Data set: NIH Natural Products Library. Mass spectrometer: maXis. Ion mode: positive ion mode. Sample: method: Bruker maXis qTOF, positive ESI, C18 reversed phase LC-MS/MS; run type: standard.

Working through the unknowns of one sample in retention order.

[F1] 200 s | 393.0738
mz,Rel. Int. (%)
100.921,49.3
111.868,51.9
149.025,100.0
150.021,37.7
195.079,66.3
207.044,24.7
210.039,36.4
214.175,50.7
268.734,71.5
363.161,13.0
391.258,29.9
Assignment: Best ion formula, uncertain: C20H14ClN4O3+. This scan alone may not settle the call.

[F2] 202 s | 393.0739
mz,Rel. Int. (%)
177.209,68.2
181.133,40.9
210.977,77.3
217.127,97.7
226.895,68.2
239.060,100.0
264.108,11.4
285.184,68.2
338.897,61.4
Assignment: Best ion formula, uncertain: C20H14ClN4O3+. This scan alone may not settle the call.

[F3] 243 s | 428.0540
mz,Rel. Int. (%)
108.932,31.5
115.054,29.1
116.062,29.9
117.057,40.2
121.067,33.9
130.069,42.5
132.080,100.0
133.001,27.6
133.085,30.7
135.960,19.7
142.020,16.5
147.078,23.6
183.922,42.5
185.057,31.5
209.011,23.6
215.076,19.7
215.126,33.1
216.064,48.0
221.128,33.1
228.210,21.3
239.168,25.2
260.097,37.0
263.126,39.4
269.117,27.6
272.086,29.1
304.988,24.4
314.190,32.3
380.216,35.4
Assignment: Formula candidates: C18H19ClNO7S+ 0.15.
